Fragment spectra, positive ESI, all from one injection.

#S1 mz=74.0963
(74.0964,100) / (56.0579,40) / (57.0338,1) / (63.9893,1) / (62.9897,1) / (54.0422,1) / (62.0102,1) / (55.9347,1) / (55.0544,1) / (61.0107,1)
Ion formula C4H12N+; adduct and structure open. Retention time: 5.8 min.

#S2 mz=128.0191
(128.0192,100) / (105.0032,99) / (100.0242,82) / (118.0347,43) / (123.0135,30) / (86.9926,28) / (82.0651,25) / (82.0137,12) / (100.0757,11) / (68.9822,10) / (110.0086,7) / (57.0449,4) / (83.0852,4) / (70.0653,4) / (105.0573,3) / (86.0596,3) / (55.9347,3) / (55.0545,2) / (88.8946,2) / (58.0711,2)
Reads as magnesium adduct ion (MgC3H6NO3+). Retention time: 5.8 min.

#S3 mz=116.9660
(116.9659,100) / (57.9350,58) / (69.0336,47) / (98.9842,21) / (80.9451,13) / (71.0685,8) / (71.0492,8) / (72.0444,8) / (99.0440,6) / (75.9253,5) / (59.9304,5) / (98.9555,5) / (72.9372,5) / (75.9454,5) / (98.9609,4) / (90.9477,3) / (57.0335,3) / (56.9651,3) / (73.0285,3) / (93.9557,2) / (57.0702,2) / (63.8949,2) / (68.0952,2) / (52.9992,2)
Likely inorganic or metal-containing ion. Retention time: 5.8 min.

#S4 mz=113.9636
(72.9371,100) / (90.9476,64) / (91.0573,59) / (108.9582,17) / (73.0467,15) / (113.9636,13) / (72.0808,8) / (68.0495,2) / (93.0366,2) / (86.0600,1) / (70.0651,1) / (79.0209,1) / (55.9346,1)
Reads as iron adduct ion (FeC2H4NO+). Retention time: 5.8 min.

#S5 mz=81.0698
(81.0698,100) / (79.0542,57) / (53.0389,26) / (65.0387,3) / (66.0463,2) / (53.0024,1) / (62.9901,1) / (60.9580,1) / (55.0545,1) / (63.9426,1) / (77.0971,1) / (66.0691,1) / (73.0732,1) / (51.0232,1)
Ion formula C6H9+; adduct and structure open. Retention time: 5.8 min.

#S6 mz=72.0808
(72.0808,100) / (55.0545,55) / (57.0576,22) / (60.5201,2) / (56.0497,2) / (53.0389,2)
Ion C4H10N+, likely [M+H]+ of C4H9N; structure open. Retention time: 5.9 min.
Peaks:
55.0545: C4H7+ (NH3 lost)
72.0808: precursor
Structure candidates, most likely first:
Pyrrolidine, C1CCNC1 as [M+H]+: 0.38
1-amino-2-methylpropan-2-ol, CC(C)(O)CN as [M+H-H2O]+: 0.05
something else: 0.57

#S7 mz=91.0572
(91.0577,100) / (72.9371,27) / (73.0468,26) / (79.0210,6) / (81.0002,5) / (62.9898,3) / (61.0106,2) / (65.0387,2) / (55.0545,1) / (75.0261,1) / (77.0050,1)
Losses from the precursor: H2O to 73.0468. Retention time: 5.9 min.

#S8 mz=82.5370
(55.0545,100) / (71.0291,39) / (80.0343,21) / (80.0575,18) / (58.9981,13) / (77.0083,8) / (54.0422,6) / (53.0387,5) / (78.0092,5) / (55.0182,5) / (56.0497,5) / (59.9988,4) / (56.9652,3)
Unassigned. Retention time: 5.9 min.

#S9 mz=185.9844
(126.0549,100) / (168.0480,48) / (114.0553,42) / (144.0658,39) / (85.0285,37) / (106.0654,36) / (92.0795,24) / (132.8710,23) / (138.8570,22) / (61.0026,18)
Reads as iron adduct ion (FeC5H8NO3+). This scan alone may not settle the call. Retention time: 5.9 min.

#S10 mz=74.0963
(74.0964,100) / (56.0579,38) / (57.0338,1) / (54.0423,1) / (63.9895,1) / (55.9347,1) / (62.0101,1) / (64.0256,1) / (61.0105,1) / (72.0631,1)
Ion formula C4H12N+; adduct and structure open. Retention time: 5.9 min.

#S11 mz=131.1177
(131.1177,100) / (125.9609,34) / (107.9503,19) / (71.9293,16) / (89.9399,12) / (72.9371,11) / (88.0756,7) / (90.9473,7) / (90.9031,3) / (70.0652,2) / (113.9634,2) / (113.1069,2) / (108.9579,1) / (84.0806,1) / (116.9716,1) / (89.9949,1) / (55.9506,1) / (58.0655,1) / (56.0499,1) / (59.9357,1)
Ion formula C6H15N2O+; adduct and structure open. Retention time: 5.9 min.

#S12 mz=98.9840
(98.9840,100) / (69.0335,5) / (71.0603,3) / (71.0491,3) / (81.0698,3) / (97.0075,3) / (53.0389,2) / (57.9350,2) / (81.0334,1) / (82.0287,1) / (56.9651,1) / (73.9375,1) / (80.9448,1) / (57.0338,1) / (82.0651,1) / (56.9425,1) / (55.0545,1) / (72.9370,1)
Not annotated. Retention time: 5.9 min.

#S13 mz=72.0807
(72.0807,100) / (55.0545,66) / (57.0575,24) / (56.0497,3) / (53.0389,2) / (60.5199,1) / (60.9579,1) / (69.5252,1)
Ion formula C4H10N+; adduct and structure open. May be an in-source fragment. Retention time: 6.0 min.
Peaks:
55.0545: C4H7+ (NH3 lost)
56.0497: C3H6N+ (CH4 lost)
72.0807: precursor

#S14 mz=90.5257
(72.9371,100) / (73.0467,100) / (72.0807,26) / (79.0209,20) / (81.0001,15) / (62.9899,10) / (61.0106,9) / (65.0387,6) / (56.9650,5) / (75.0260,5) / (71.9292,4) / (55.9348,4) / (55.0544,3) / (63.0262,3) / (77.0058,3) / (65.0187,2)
No annotation. Retention time: 6.0 min.

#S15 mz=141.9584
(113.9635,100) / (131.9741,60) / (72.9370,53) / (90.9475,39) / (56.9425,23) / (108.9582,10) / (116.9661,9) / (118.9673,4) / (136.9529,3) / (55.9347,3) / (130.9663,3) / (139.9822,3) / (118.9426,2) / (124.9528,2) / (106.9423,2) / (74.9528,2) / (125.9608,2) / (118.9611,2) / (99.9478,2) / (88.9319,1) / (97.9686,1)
Likely inorganic or metal-containing ion. Retention time: 6.0 min.

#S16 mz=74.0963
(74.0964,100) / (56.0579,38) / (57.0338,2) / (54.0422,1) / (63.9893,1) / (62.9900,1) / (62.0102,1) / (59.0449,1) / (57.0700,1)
Ion formula C4H12N+; adduct and structure open. Retention time: 6.0 min.

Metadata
Organism: Homo sapiens
Method: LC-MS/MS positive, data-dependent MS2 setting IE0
Material: saliva
Title: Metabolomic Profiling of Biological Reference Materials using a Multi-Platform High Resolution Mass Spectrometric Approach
Tags: Metabolomics, Biofluid
